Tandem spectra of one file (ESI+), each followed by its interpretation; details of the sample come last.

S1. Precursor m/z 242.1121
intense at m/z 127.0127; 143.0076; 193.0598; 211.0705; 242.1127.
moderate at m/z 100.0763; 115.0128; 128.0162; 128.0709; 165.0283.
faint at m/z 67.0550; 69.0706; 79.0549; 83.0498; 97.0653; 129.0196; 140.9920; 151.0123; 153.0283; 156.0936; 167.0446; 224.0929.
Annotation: Neutral losses: CH5N to 211.0705. Low-mass fragments fit 100.0763 C5H10NO+. No confident formula. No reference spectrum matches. RT 141 s.

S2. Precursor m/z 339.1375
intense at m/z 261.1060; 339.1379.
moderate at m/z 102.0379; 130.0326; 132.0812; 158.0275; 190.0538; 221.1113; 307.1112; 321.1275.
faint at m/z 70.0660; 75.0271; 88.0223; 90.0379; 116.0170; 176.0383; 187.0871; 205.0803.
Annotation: Candidate ion formulas, none certain: C16H23N2O4S+ (score 0.68, explains 98%). The first would be C16H22N2O4S as [M+H]+. Assuming C16H23N2O4S+: peaks explained: 321.1275 C16H21N2O3S+, 307.1112 C15H19N2O3S+, 261.1060 C14H17N2OS+, 221.1113 C12H17N2S+, 190.0538 C7H12NO3S+, 187.0871 C11H11N2O+, 158.0275 C6H8NO2S+, 132.0812 C9H10N+, 130.0326 C5H8NOS+, 116.0170 C4H6NOS+, 102.0379 C4H8NS+, 75.0271 C3H7S+. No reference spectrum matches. RT 142 s.

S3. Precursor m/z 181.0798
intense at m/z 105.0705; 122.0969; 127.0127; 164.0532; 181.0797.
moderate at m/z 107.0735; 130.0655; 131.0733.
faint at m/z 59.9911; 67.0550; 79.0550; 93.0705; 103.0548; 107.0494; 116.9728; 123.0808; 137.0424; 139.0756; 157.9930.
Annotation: Likely formula C9H12N2S ([M+H]+, ion C9H13N2S+). Class: Benzene and substituted derivatives. RT 142 s.
Peak assignments: m/z 181.0797 C9H13N2S+ (precursor); m/z 164.0532 C9H10NS+ (NH3 lost); m/z 137.0424 C8H9S+ (CH4N2 lost); m/z 130.0655 C9H8N+ (H5NS lost); m/z 122.0969 C8H12N+ (CHNS lost); m/z 107.0735 C7H9N+•; m/z 105.0705 C8H9+ (CH4N2S lost); m/z 103.0548 C8H7+ (CH6N2S lost); m/z 79.0550 C6H7+; m/z 59.9911 CH2NS+
Ranked candidates for C9H12N2S [M+H]+: (2,6-dimethylphenyl)thiourea, Cc1cccc(C)c1NC(N)=S 45%; not listed 55%

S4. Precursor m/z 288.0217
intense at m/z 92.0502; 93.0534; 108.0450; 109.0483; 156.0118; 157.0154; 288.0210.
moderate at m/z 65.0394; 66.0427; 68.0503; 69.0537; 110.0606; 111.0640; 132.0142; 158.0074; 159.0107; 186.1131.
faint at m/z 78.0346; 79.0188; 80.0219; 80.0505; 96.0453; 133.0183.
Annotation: Best ion formula, uncertain: C10H11ClN3O3S+. This scan alone may not settle the call. RT 142 s.
Peak assignments: m/z 288.0210 C10H11ClN3O3S+ (precursor); m/z 159.0107 C4H5N3O2S+•; m/z 156.0118 C6H6NO2S+; m/z 110.0606 C6H8NO+; m/z 108.0450 C6H6NO+; m/z 92.0502 C6H6N+; m/z 68.0503 C4H6N+; m/z 65.0394 C5H5+

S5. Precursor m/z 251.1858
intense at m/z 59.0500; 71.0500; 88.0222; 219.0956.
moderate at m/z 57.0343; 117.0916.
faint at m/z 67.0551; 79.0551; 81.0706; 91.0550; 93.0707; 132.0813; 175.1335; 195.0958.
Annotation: Likely formula C12H26O5 ([M+H]+, ion C12H27O5+). RT 143 s.
Peak assignments: m/z 117.0916 C6H13O2+; m/z 71.0500 C4H7O+; m/z 59.0500 C3H7O+; m/z 57.0343 C3H5O+
Ranked candidates for C12H26O5 [M+H]+: Tetrapropylene glycol, CC(O)COC(C)COC(C)COC(C)CO 32%; CC(O)COC(C)COCC(C)OCC(C)O 6%; CC(O)COCC(C)OC(C)COCC(C)O 5%; 3-[3-[3-(3-hydroxypropoxy)propoxy]propoxy]propan-1-ol, OCCCOCCCOCCCOCCCO 4%; 1-[2-[2-(2-hydroxypropoxy)propoxy]propoxy]propan-2-ol, CC(O)COCC(C)OCC(C)OCC(C)O 3%; not listed 50%

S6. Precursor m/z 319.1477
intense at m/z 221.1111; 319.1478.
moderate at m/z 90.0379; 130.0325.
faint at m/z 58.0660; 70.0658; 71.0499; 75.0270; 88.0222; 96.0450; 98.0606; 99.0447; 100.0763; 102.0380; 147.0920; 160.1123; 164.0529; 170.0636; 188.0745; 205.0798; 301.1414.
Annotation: Low-mass fragments fit 100.0763 C5H10NO+, 99.0447 C5H7O2+, 98.0606 C5H8NO+, 71.0499 C4H7O+, 58.0660 C3H8N+. Candidate ion formulas, none certain: C17H23N2O2S+ (score 0.49, explains 97%). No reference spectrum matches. RT 144 s.

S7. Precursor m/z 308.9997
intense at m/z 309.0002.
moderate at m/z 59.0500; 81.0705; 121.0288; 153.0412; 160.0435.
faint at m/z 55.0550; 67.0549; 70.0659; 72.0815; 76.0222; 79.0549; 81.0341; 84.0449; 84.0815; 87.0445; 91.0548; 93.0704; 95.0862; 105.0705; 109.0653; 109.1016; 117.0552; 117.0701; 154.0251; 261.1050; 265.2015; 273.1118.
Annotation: Low-mass fragments fit 117.0552 C5H9O3+, 105.0705 C8H9+, 95.0862 C7H11+, 93.0704 C7H9+, 91.0548 C7H7+, 87.0445 C4H7O2+, 84.0815 C5H10N+, 84.0449 C4H6NO+, 81.0705 C6H9+, 81.0341 C5H5O+, 79.0549 C6H7+, 72.0815 C4H10N+, 70.0659 C4H8N+, 67.0549 C5H7+, 59.0500 C3H7O+, 55.0550 C4H7+. Possible markers: 91.0548 (benzyl or tropylium), 84.0815 (lysine or pipecolate immonium), 84.0449 (glutamate or glutamine fragment). No confident formula. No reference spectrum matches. RT 145 s.

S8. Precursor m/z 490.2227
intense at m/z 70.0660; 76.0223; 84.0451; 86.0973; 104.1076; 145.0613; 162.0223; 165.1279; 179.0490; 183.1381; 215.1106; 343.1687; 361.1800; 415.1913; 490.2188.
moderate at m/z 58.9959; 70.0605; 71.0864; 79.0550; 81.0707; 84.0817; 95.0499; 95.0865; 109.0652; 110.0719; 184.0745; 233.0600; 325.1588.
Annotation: Likely formula C21H35N3O8S ([M+H]+, ion C21H36N3O8S+). Class: Carboxylic acids and derivatives. RT 145 s.
Peak assignments: m/z 490.2188 C21H36N3O8S+ (precursor); m/z 415.1913 C19H31N2O6S+ (C2H5NO2 lost); m/z 361.1800 C16H29N2O5S+; m/z 325.1588 C16H25N2O3S+; m/z 215.1106 C11H19O2S+; m/z 184.0745 C9H12O4+•; m/z 179.0490 C5H11N2O3S+; m/z 165.1279 C11H17O+; m/z 145.0613 C5H9N2O3+; m/z 110.0719 C5H8N3+; m/z 109.0652 C7H9O+; m/z 104.1076 C5H14NO+; m/z 95.0865 C7H11+; m/z 95.0499 C6H7O+; m/z 86.0973 C5H12N+; m/z 84.0817 C5H10N+; m/z 84.0451 C4H6NO+; m/z 81.0707 C6H9+; m/z 79.0550 C6H7+; m/z 76.0223 C2H6NS+; m/z 71.0864 C5H11+; m/z 70.0660 C4H8N+; m/z 58.9959 C2H3S+

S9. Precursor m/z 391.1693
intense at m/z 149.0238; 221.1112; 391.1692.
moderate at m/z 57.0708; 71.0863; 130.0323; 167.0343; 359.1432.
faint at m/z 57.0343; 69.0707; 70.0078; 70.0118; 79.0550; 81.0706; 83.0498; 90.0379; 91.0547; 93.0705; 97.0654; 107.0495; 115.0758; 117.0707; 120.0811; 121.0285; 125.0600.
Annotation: Low-mass fragments fit 71.0863 C5H11+, 57.0708 C4H9+. Candidate ion formulas, none certain: C20H27N2O4S+ (score 0.39, explains 97%). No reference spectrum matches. RT 146 s.

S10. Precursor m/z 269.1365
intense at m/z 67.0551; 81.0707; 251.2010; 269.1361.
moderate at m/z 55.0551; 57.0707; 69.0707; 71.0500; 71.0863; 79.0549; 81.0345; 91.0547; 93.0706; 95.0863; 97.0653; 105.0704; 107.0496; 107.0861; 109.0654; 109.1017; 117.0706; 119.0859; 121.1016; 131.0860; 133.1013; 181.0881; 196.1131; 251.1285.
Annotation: A weak lead: MG 9:1;O, C12H22O5, [M+Na]+. This ion alone may not settle the call. RT 146 s.
Peak assignments: m/z 269.1361 C12H22NaO5+ (precursor); m/z 133.1013 C10H13+; m/z 131.0860 C10H11+; m/z 121.1016 C9H13+; m/z 119.0859 C9H11+; m/z 117.0706 C9H9+; m/z 109.1017 C8H13+; m/z 109.0654 C7H9O+; m/z 107.0861 C8H11+; m/z 107.0496 C7H7O+; m/z 105.0704 C8H9+; m/z 97.0653 C6H9O+; m/z 95.0863 C7H11+; m/z 93.0706 C7H9+; m/z 91.0547 C7H7+; m/z 81.0707 C6H9+; m/z 81.0345 C5H5O+; m/z 79.0549 C6H7+; m/z 71.0863 C5H11+; m/z 71.0500 C4H7O+; m/z 69.0707 C5H9+; m/z 67.0551 C5H7+; m/z 57.0707 C4H9+; m/z 55.0551 C4H7+

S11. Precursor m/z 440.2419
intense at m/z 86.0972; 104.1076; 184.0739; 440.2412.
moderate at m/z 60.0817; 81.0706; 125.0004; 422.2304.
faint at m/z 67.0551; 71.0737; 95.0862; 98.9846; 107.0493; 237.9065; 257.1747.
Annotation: A weak lead: PC 11:0, C19H38NO8P, [M+H]+. RT 147 s.
Peak assignments: m/z 440.2412 C19H39NO8P+ (precursor); m/z 422.2304 C19H37NO7P+ (H2O lost); m/z 184.0739 C5H15NO4P+; m/z 125.0004 C2H6O4P+; m/z 104.1076 C5H14NO+; m/z 86.0972 C5H12N+; m/z 81.0706 C6H9+; m/z 60.0817 C3H10N+

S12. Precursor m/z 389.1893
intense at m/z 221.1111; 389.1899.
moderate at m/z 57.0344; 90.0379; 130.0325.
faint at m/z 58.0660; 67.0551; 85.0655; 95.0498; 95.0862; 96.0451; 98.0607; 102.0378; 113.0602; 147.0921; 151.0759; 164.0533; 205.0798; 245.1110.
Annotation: Likely formula C21H28N2O3S ([M+H]+, ion C21H29N2O3S+). RT 147 s.
Peak assignments: m/z 389.1899 C21H29N2O3S+ (precursor); m/z 245.1110 C14H17N2S+; m/z 221.1111 C12H17N2S+; m/z 205.0798 C11H13N2S+; m/z 130.0325 C5H8NOS+; m/z 113.0602 C6H9O2+; m/z 95.0498 C6H7O+; m/z 90.0379 C3H8NS+; m/z 57.0344 C3H5O+

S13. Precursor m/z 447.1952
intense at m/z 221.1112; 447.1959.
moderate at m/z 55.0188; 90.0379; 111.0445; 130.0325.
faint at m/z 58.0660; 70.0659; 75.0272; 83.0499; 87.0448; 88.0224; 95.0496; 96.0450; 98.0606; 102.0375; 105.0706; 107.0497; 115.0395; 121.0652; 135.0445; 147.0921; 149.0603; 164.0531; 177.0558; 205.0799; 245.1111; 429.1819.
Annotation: Candidate ion formulas, none certain: C23H31N2O5S+ (score 0.56, explains 97%). The first would be C23H30N2O5S as [M+H]+. Assuming C23H31N2O5S+: fragment formulas: 245.1111 C14H17N2S+, 221.1112 C12H17N2S+, 205.0799 C11H13N2S+, 177.0558 C10H9O3+, 164.0531 C9H10NS+, 149.0603 C9H9O2+, 147.0921 C9H11N2+, 135.0445 C8H7O2+, 130.0325 C5H8NOS+, 115.0395 C5H7O3+, 111.0445 C6H7O2+, 107.0497 C7H7O+, 98.0606 C5H8NO+, 95.0496 C6H7O+, 90.0379 C3H8NS+, 83.0499 C5H7O+, 55.0188 C3H3O+. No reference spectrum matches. RT 147 s.

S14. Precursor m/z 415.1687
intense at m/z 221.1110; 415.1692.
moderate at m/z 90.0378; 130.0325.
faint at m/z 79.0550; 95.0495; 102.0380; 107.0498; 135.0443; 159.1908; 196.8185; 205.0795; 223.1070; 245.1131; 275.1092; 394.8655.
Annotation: Candidate ion formulas, none certain: C22H27N2O4S+ (score 0.79, explains 83%). The first would be C22H26N2O4S as [M+H]+. Assuming C22H27N2O4S+: fragment formulas: 275.1092 C19H15O2+, 245.1131 C14H17N2S+, 221.1110 C12H17N2S+, 205.0795 C11H13N2S+, 135.0443 C8H7O2+, 130.0325 C5H8NOS+, 107.0498 C7H7O+, 102.0380 C4H8NS+, 95.0495 C6H7O+, 90.0378 C3H8NS+, 79.0550 C6H7+. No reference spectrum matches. RT 148 s.

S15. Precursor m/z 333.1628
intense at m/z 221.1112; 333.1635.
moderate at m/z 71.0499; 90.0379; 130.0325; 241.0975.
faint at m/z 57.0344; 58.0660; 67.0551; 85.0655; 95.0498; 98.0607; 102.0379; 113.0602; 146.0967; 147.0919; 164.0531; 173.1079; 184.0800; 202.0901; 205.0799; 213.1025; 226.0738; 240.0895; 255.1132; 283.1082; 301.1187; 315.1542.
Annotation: Candidate ion formulas, none certain: C18H25N2O2S+ (score 0.61, explains 83%). The first would be C18H24N2O2S as [M+H]+. Assuming C18H25N2O2S+: peaks explained: 255.1132 C15H15N2O2+, 241.0975 C14H13N2O2+, 221.1112 C12H17N2S+, 205.0799 C11H13N2S+, 202.0901 C9H16NO2S+, 147.0919 C9H11N2+, 130.0325 C5H8NOS+, 113.0602 C6H9O2+, 90.0379 C3H8NS+, 71.0499 C4H7O+, 58.0660 C3H8N+. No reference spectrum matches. RT 148 s.

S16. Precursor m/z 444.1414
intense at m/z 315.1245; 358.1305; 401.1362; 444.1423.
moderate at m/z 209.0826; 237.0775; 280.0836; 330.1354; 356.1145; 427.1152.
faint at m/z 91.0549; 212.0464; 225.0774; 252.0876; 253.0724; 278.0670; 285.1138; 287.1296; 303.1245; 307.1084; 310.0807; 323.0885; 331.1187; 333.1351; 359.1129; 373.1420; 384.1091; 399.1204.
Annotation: Reads as metal adduct ion. RT 148 s.

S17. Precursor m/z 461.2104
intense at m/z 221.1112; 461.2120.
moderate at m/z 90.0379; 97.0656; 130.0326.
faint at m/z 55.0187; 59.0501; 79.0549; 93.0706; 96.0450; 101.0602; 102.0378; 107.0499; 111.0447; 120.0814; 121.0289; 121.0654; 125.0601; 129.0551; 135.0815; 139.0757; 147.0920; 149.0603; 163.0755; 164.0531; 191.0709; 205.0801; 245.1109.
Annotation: Candidate ion formulas, none certain: C24H33N2O5S+ (score 0.64, explains 100%). The first would be C24H32N2O5S as [M+H]+. Assuming C24H33N2O5S+: assigned ions: 245.1109 C14H17N2S+, 221.1112 C12H17N2S+, 205.0801 C11H13N2S+, 191.0709 C11H11O3+, 163.0755 C10H11O2+, 147.0920 C9H11N2+, 130.0326 C5H8NOS+, 125.0601 C7H9O2+, 121.0289 C7H5O2+, 111.0447 C6H7O2+, 101.0602 C5H9O2+, 97.0656 C6H9O+, 90.0379 C3H8NS+. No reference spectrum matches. RT 149 s.

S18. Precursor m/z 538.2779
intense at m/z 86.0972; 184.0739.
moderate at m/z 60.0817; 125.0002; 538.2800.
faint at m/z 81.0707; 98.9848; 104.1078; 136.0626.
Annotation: Low-mass fragments fit 86.0972 C5H12N+, 60.0817 C3H10N+. Candidate ion formulas, none certain: C29H41NNaO7+ (score 0.45, explains 83%). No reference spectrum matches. RT 149 s.

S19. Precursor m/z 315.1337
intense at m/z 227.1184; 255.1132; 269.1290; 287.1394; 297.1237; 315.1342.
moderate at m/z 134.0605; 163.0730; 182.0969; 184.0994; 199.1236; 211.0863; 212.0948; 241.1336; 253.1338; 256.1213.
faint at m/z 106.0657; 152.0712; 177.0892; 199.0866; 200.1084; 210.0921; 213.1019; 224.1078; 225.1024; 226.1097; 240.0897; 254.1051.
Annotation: Tentatively C=CC1=C(C)C(=O)NC1=Cc1[nH]c(C=O)c(CCC(=O)O)c1C or a related isomer (C17H18N2O4, [M+H]+). Class: Tetrapyrroles and derivatives. RT 149 s.
Peak assignments: m/z 315.1342 C17H19N2O4+ (precursor); m/z 297.1237 C17H17N2O3+ (H2O lost); m/z 287.1394 C16H19N2O3+ (CO lost); m/z 269.1290 C16H17N2O2+ (CH2O2 lost); m/z 255.1132 C15H15N2O2+ (C2H4O2 lost); m/z 253.1338 C16H17N2O+ (CH2O3 lost); m/z 227.1184 C14H15N2O+ (C3H4O3 lost); m/z 226.1097 C11H16NO4+ (C6H3N lost); m/z 212.0948 C13H12N2O+•; m/z 210.0921 C14H12NO+; m/z 199.1236 C13H15N2+; m/z 182.0969 C13H12N+; m/z 163.0730 C5H11N2O4+; m/z 152.0712 C8H10NO2+; m/z 134.0605 C8H8NO+; m/z 106.0657 C7H8N+
Ranked candidates for C17H18N2O4 [M+H]+: C=CC1=C(C)C(=O)NC1=Cc1[nH]c(C=O)c(CCC(=O)O)c1C 41%; C=CC1=C(C)C(=Cc2[nH]c(C=O)c(CCC(=O)O)c2C)NC1=O 23%; not listed 36%

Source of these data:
Organism or sample type: Mus musculus
Acquired on: Q Exactive Plus
Method: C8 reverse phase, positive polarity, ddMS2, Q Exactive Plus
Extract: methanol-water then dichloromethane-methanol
Latitude and longitude as deposited: 35.19 N, 97.44 W
Material: lung tissue
Treatment: influenza A virus infection
Health: influenza
Dataset: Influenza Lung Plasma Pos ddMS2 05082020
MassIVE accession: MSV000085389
